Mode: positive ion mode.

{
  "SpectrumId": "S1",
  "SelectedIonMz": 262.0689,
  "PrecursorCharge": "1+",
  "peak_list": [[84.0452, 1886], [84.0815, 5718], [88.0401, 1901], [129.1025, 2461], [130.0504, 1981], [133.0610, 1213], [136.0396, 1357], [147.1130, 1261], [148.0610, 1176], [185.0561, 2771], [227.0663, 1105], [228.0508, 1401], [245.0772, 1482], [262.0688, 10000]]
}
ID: The ion is C8H17KNO6+. This ion alone may not settle the call. tR 34 s.

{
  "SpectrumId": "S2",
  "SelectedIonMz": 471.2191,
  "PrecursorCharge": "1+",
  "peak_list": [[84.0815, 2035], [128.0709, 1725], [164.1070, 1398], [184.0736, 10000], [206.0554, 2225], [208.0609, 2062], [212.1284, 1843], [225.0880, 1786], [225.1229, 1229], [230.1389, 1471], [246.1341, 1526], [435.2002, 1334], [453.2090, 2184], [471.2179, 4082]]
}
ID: Neutral losses: H2O to 453.2090, 2 H2O to 435.2002. Fragments with one fitting formula: 84.0815 C5H10N+. Commonly read as 84.0815 (lysine or pipecolate immonium), though other structures fit. No confident formula. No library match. tR 35 s.

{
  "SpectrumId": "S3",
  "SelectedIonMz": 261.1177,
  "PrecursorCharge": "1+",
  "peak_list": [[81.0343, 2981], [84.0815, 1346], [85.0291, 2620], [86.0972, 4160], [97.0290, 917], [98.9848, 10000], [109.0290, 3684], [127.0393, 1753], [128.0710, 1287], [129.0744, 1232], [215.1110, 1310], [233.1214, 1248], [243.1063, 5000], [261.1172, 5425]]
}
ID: Fragments with one fitting formula: 97.0290 C5H5O2+, 85.0291 C4H5O2+, 81.0343 C5H5O+. No confident formula. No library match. tR 39 s.

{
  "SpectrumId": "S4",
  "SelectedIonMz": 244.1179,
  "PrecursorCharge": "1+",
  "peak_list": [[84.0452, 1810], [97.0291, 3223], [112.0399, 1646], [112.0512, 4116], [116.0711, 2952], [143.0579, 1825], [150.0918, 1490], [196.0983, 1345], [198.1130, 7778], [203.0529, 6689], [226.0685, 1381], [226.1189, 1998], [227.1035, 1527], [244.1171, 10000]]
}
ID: Neutral losses: CH2O2 to 198.1130. Fragments with one fitting formula: 116.0711 C5H10NO2+, 112.0512 C4H6N3O+, 112.0399 C5H6NO2+, 97.0291 C5H5O2+, 84.0452 C4H6NO+. Commonly read as 84.0452 (glutamate or glutamine fragment), though other structures fit. No confident formula. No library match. tR 40 s.

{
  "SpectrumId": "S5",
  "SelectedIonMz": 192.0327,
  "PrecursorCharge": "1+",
  "peak_list": [[86.9906, 845, "C3H3OS+ (loss of C3H7NO3)"], [88.0400, 2465, "C3H6NO2+ (loss of C3H4O2S)"], [100.0221, 2908, "C4H6NS+ (loss of C2H4O4)"], [105.0010, 1323, "C3H5O2S+ (loss of C3H5NO2)"], [106.0505, 219], [129.0007, 365], [146.0273, 10000, "C5H8NO2S+ (loss of CH2O2)"], [175.0065, 364], [192.0330, 738, "C6H10NO4S+ (precursor)"]]
}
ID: Tentatively 2-methyl-1,3-thiazolidine-2,4-dicarboxylic acid, CC1(C(=O)O)NC(C(=O)O)CS1 (C6H9NO4S, [M+H]+). Class: Carboxylic acids and derivatives. tR 48 s.
Ranked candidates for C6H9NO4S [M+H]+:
  2-methyl-1,3-thiazolidine-2,4-dicarboxylic acid, CC1(C(=O)O)NC(C(=O)O)CS1, p=0.50
  2-(carboxymethyl)-1,3-thiazolidine-4-carboxylic acid, O=C(O)CC1NC(C(=O)O)CS1, p=0.08
  2-methyl-1,3-thiazolidine-2,5-dicarboxylic acid, CC1(C(=O)O)NCC(C(=O)O)S1, p=0.05
  thiomorpholine-3,5-dicarboxylic acid, O=C(O)C1CSCC(C(=O)O)N1, p=0.04
  other, p=0.33

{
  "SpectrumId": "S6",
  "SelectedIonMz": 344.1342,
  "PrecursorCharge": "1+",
  "peak_list": [[97.0290, 997, "C5H5O2+"], [107.0496, 943, "C7H7O+"], [123.0444, 1263, "C7H7O2+"], [127.0393, 1042, "C6H7O3+"], [136.0759, 3081, "C8H10NO+"], [147.0443, 1082, "C9H7O2+ (loss of C6H15NO6)"], [148.0759, 3169, "C9H10NO+ (loss of C6H12O7)"], [165.0548, 3762, "C9H9O3+ (loss of C6H13NO5)"], [182.0814, 3440, "C9H12NO3+ (loss of C6H10O5)"], [194.0814, 1484, "C10H12NO3+ (loss of C5H10O5)"], [262.1075, 818, "C14H16NO4+ (loss of CH6O4)"], [280.1182, 4922, "C14H18NO5+ (loss of CH2O2 + H2O)"], [308.1131, 6792, "C15H18NO6+ (loss of 2 H2O)"], [326.1237, 10000, "C15H20NO7+ (loss of H2O)"]]
}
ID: Likely N-Fructosyl tyrosine, O=C(O)C(Cc1ccc(O)cc1)NCC1(O)OC(CO)C(O)C1O or a close isomer (C15H21NO8, [M+H]+). Class: Carboxylic acids and derivatives. tR 48 s.
Ranked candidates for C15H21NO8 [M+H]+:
  N-(1-deoxy-fructopyranos-1-yl)-tyrosine betaine, O=C(O)C(Cc1ccc(O)cc1)NCC1(O)OCC(O)C(O)C1O, p=0.18
  N-Fructosyl tyrosine, O=C(O)C(Cc1ccc(O)cc1)NCC1(O)OC(CO)C(O)C1O, p=0.17
  O=C(O)C(Cc1ccc(O)cc1)NCC(=O)C(O)C(O)C(O)CO, p=0.03
  other, p=0.62

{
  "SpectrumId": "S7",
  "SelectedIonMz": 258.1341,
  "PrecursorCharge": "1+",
  "peak_list": [[81.0341, 410, "C5H5O+ (loss of C7H15NO4)"], [86.0971, 868, "C5H12N+ (loss of C7H8O5)"], [97.0291, 2179, "C5H5O2+ (loss of C7H15NO3)"], [104.1076, 10000, "C5H14NO+ (loss of C7H6O4)"], [112.0399, 1331, "C5H6NO2+ (loss of C7H14O3)"], [125.0002, 790], [143.0583, 1276], [156.0658, 476, "C7H10NO3+ (loss of C5H10O2)"], [164.1074, 543, "C10H14NO+ (loss of C2H6O4)"], [168.1025, 385], [184.0742, 635], [210.1132, 621, "C11H16NO3+ (loss of CH4O2)"], [212.1284, 2927, "C11H18NO3+ (loss of CH2O2)"], [258.1346, 4080, "C12H20NO5+ (precursor)"]]
}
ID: The ion is C12H20NO5+. Class: Carboxylic acids and derivatives. A better scan would help confirm this. tR 51 s.

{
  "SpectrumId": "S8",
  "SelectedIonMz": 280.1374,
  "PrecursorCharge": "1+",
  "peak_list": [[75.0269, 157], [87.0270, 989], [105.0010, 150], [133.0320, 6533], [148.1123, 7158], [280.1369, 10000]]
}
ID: Tentative formulas, best first: C15H22NO2S+ (90% of fragment height). The first would be C15H21NO2S as [M+H]+. If C15H22NO2S+: main product ions: 148.1123 C10H14N+, 133.0320 C5H9O2S+, 87.0270 C4H7S+. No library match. tR 205 s.

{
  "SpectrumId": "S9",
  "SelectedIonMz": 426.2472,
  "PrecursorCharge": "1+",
  "peak_list": [[76.9185, 179], [76.9224, 177], [143.0317, 865, "C4H8NaO4+"], [210.0742, 754, "C8H13NNaO4+"], [264.1938, 2350, "C14H27NNaO2+ (loss of C6H10O5)"], [306.2043, 6694, "C16H29NNaO3+ (loss of C4H8O4)"], [307.6676, 305], [307.6998, 256], [336.2143, 849], [379.1819, 171], [390.2253, 870], [426.2470, 10000, "C20H37NNaO7+ (precursor)"]]
}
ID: Ion C20H37NNaO7+, likely [M+Na]+ of C20H37NO7; structure open. This ion alone may not settle the call. tR 233 s.

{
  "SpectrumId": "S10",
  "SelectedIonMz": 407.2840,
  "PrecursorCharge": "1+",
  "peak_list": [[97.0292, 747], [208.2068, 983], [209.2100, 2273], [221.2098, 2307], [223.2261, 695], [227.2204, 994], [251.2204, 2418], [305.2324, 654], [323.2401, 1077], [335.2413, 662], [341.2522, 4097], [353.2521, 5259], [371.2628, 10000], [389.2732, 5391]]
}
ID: Best ion formula, uncertain: C20H40NO7+. What was isolated is the M+1 isotope of that ion. tR 234 s.

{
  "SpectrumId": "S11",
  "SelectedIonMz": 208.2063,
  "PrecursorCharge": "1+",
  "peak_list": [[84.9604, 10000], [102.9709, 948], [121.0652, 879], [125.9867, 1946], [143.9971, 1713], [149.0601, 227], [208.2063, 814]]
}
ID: The ion is C14H26N+. This ion alone may not settle the call. Some main peaks are unassigned, so the spectrum may be mixed. tR 242 s.

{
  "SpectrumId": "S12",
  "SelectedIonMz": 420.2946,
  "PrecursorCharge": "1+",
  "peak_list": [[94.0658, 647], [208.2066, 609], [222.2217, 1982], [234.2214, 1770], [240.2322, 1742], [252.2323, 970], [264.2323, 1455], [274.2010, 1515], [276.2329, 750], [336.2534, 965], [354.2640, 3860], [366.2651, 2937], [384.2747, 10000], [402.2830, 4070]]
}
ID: Neutral losses: 2 H2O to 384.2747, 3 H2O to 366.2651, C6H12O6 to 240.2322. Fragments with one fitting formula: 94.0658 C6H8N+. No confident formula. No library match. tR 246 s.

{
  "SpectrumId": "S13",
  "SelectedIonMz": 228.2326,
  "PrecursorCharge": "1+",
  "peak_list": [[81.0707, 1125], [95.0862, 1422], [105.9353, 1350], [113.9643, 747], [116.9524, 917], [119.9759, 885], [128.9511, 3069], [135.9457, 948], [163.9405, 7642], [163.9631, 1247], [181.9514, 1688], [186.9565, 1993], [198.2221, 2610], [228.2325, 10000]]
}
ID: Ion C14H30NO+, likely [M+H]+ of C14H29NO; structure open. Some main peaks are unassigned, so the spectrum may be mixed. tR 248 s.

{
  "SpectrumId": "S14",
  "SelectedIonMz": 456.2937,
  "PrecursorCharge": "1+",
  "peak_list": [[143.0316, 894, "C4H8NaO4+"], [173.0423, 175], [210.0748, 264, "C8H13NNaO4+"], [294.2409, 2113, "C16H33NNaO2+ (loss of C6H10O5)"], [336.2510, 6421, "C18H35NNaO3+ (loss of C4H8O4)"], [366.2625, 522, "C19H37NNaO4+ (loss of C3H6O3)"], [420.2725, 1165], [420.8959, 181], [438.2806, 204], [456.2936, 10000, "C22H43NNaO7+ (precursor)"]]
}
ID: Ion C22H43NNaO7+, likely [M+Na]+ of C22H43NO7; structure open. tR 256 s.

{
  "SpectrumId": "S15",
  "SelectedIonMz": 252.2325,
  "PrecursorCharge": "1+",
  "peak_list": [[79.0550, 612, "C6H7+ (loss of C10H23NO)"], [81.0706, 1127, "C6H9+ (loss of C10H21NO)"], [83.0862, 270, "C6H11+ (loss of C10H19NO)"], [91.0550, 355, "C7H7+ (loss of C9H23NO)"], [93.0705, 447, "C7H9+ (loss of C9H21NO)"], [94.0658, 384, "C6H8N+ (loss of C10H22O)"], [95.0862, 998, "C7H11+ (loss of C9H19NO)"], [105.0705, 378, "C8H9+ (loss of C8H21NO)"], [108.0813, 374, "C7H10N+ (loss of C9H20O)"], [109.1017, 347, "C8H13+ (loss of C8H17NO)"], [156.1755, 242, "C10H22N+ (loss of C6H8O)"], [222.2221, 1221, "C15H28N+ (loss of CH2O)"], [234.2220, 1221, "C16H28N+ (loss of H2O)"], [252.2325, 10000, "C16H30NO+ (precursor)"]]
}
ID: A weak lead: SPB 16:2;O2, C16H31NO2, [M+H-H2O]+. tR 260 s.

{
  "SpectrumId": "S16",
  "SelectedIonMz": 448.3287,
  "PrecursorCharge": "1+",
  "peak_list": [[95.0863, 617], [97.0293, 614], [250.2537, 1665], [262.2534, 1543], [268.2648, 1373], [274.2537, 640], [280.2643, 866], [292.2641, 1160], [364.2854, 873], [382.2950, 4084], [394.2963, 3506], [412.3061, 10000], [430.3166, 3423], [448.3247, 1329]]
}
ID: Neutral losses: C6H12O6 to 268.2648. Fragments with one fitting formula: 97.0293 C5H5O2+, 95.0863 C7H11+. No confident formula. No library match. tR 262 s.

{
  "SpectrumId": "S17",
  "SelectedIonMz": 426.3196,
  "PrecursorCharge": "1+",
  "peak_list": [[95.0110, 3684, "C3H4NaO2+"], [113.0213, 4221, "C3H6NaO3+"], [143.0318, 6714, "C4H8NaO4+"], [167.0314, 887], [185.0422, 1209, "C6H10NaO5+"], [254.2857, 1440, "C17H36N+ (loss of C5H9NaO5)"], [264.2667, 10000, "C16H35NNa+ (loss of C6H10O5)"], [306.2773, 1373, "C18H37NNaO+ (loss of C4H8O4)"], [318.2777, 684, "C19H37NNaO+ (loss of C3H8O4)"], [320.2971, 721, "C21H38NO+ (loss of CH7NaO4)"], [336.2880, 871, "C19H39NNaO2+ (loss of C3H6O3)"], [348.2885, 2052, "C20H39NNaO2+ (loss of C2H6O3)"], [408.3086, 1270, "C22H43NNaO4+ (loss of H2O)"], [426.3199, 948, "C22H45NNaO5+ (precursor)"]]
}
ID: Ion C22H45NNaO5+, likely [M+Na]+ of C22H45NO5; structure open. Class: Organooxygen compounds. tR 263 s.

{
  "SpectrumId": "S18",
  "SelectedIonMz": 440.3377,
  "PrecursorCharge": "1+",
  "peak_list": [[78.8858, 273], [81.0708, 2301, "C6H9+"], [85.0291, 9478, "C4H5O2+"], [95.0862, 2544, "C7H11+"], [109.1017, 1610, "C8H13+"], [121.1013, 309], [123.1176, 571, "C9H15+"], [293.2389, 376], [363.2555, 433, "C22H35O4+ (loss of C3H11NO)"], [392.8704, 333], [405.3773, 379], [422.3282, 978, "C25H44NO4+ (loss of H2O)"], [440.3376, 10000, "C25H46NO5+ (precursor)"]]
}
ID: Ion C25H46NO5+, likely [M+H]+ of C25H45NO5; structure open. Class: Fatty Acyls. tR 264 s.

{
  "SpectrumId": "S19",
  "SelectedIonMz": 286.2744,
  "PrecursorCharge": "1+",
  "peak_list": [[79.0550, 247], [81.0706, 522, "C6H9+"], [82.0658, 246], [83.0861, 514, "C6H11+"], [93.0704, 311], [95.0861, 596, "C7H11+ (loss of C10H25NO2)"], [97.1020, 323], [107.0859, 210], [109.1017, 320], [121.1015, 231], [123.1173, 202], [238.2532, 1570, "C16H32N+ (loss of CH4O2)"], [250.2535, 1135, "C17H32N+ (loss of 2 H2O)"], [268.2638, 10000, "C17H34NO+ (loss of H2O)"]]
}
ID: Ion C17H36NO2+, likely [M+H]+ of C17H35NO2; structure open. Class: Organooxygen compounds. tR 271 s.

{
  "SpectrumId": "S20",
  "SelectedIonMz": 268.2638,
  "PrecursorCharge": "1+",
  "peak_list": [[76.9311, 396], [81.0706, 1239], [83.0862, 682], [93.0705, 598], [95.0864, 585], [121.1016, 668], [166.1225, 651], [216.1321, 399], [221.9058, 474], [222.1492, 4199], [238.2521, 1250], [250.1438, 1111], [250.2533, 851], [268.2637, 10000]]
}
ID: The ion is C17H34NO+. A better scan would help confirm this. tR 271 s.

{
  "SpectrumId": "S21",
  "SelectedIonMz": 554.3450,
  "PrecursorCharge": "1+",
  "peak_list": [[86.0970, 1300, "C5H12N+"], [104.1076, 5830, "C5H14NO+"], [125.0005, 417, "C2H6O4P+"], [184.0736, 10000, "C5H15NO4P+"], [222.0897, 516, "C8H17NO4P+"], [256.0951, 511, "C8H19NO6P+"], [270.3161, 397], [299.1149, 236], [312.1220, 580, "C11H23NO7P+"], [520.3411, 591], [536.3372, 243], [554.3445, 629, "C26H53NO9P+ (precursor)"]]
}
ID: A weak lead: PC 18:0;O, C26H52NO9P, [M+H]+. tR 296 s.

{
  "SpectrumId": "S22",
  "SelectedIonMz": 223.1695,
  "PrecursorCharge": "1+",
  "peak_list": [[91.0549, 2408, "C7H7+ (loss of C7H16O2)"], [93.0708, 1416, "C7H9+ (loss of C7H14O2)"], [97.0653, 1677, "C6H9O+ (loss of C8H14O)"], [107.0865, 1068, "C8H11+ (loss of C6H12O2)"], [112.9677, 986], [119.0859, 10000, "C9H11+ (loss of C5H12O2)"], [121.1019, 1333, "C9H13+ (loss of C5H10O2)"], [133.1019, 1066, "C10H13+ (loss of C4H10O2)"], [135.1169, 2321, "C10H15+ (loss of C4H8O2)"], [139.1118, 3196, "C9H15O+ (loss of C5H8O)"], [140.9626, 1089], [187.1481, 2169, "C14H19+ (loss of 2 H2O)"], [205.1591, 2568, "C14H21O+ (loss of H2O)"], [223.1695, 3557, "C14H23O2+ (precursor)"]]
}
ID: Ion C14H23O2+, likely [M+H]+ of C14H22O2; structure open. tR 309 s.

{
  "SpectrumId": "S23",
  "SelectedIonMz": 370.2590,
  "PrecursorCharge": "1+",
  "peak_list": [[76.0401, 2363, "C2H6NO2+"], [81.0706, 1586, "C6H9+"], [93.0705, 1469, "C7H9+"], [95.0861, 1256, "C7H11+"], [107.0860, 1115, "C8H11+"], [121.1015, 3928, "C9H13+"], [135.1170, 3225, "C10H15+"], [149.1328, 1082, "C11H17+"], [277.2165, 7695, "C18H29O2+ (loss of C2H7NO3)"], [288.2324, 2136, "C19H30NO+ (loss of CH6O4)"], [289.2164, 887, "C19H29O2+ (loss of CH7NO3)"], [306.2430, 10000, "C19H32NO2+ (loss of CH2O2 + H2O)"], [324.2536, 5420, "C19H34NO3+ (loss of CH2O2)"], [352.2486, 3040, "C20H34NO4+ (loss of H2O)"]]
}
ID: A weak lead: FA 18:2;O2 amide of glycine, C20H35NO5, [M+H]+. tR 315 s.

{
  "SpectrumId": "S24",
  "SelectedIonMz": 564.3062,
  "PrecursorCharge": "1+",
  "peak_list": [[75.9340, 277], [86.0971, 1797, "C5H12N+"], [91.0550, 349], [104.1076, 10000, "C5H14NO+"], [117.9876, 298], [146.9821, 1847, "C2H5NaO4P+"], [342.9000, 330], [441.2213, 285], [442.6577, 299], [505.2328, 5488, "C25H39NaO7P+ (loss of C3H9N)"], [564.3078, 1107, "C28H48NNaO7P+ (precursor)"]]
}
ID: A weak lead: LPC 20:5, C28H48NO7P, [M+Na]+. tR 315 s.

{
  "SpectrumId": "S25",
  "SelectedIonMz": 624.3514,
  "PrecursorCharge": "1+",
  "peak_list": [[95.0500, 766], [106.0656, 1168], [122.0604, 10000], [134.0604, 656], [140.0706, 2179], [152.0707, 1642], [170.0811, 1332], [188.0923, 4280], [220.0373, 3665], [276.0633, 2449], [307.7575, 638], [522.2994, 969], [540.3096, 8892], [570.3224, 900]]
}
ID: Fragments with one fitting formula: 122.0604 C7H8NO+, 106.0656 C7H8N+, 95.0500 C6H7O+. No confident formula. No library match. tR 327 s.

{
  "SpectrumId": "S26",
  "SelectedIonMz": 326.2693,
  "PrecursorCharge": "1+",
  "peak_list": [[81.0706, 3579, "C6H9+"], [95.0861, 4424, "C7H11+"], [97.1019, 2043, "C7H13+"], [107.0861, 1337, "C8H11+"], [109.1016, 3010, "C8H13+"], [121.1016, 2051, "C9H13+"], [135.1171, 2690, "C10H15+ (loss of C9H21NO3)"], [149.1324, 1277, "C11H17+ (loss of C8H19NO3)"], [233.2269, 1410, "C17H29+ (loss of C2H7NO3)"], [251.2375, 2034, "C17H31O+ (loss of C2H5NO2)"], [279.2321, 1458, "C18H31O2+ (loss of CH5NO)"], [297.2431, 1382, "C18H33O3+ (loss of CH3N)"], [308.2588, 7070, "C19H34NO2+ (loss of H2O)"], [315.2530, 10000]]
}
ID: The ion is C19H36NO3+. tR 329 s.

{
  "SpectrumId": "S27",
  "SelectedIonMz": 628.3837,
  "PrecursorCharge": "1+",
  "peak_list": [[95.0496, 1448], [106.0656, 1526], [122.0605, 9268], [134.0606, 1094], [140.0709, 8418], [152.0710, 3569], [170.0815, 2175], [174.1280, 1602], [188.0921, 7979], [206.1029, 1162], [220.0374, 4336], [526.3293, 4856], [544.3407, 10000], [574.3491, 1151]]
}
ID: Fragments with one fitting formula: 174.1280 C12H16N+, 122.0605 C7H8NO+, 106.0656 C7H8N+, 95.0496 C6H7O+. Tentative formulas, best first: C36H54NO8+ (94% of fragment height). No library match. tR 348 s.

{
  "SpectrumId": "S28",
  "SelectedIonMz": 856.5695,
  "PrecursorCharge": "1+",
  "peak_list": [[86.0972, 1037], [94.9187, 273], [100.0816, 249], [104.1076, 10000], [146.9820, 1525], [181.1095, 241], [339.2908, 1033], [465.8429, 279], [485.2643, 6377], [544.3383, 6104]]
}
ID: Fragments with one fitting formula: 104.1076 C5H14NO+, 86.0972 C5H12N+. Commonly read as 104.1076 (choline), though other structures fit. No confident formula. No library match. tR 359 s.

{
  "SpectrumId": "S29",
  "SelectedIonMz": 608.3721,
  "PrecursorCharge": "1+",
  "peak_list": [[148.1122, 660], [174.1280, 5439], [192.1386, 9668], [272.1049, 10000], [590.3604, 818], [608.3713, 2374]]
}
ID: Fragments with one fitting formula: 174.1280 C12H16N+, 148.1122 C10H14N+. No confident formula. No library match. tR 375 s.

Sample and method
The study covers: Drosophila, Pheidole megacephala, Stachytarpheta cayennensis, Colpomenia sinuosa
Acquired on: Q Exactive
Preparation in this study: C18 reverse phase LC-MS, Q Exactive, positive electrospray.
This injection: material: insect; extract: methanol-water (4:1); method: C18 reverse phase, positive mode, Q Exactive; latitude and longitude as deposited: 21.63 N, 158.04 W
Title: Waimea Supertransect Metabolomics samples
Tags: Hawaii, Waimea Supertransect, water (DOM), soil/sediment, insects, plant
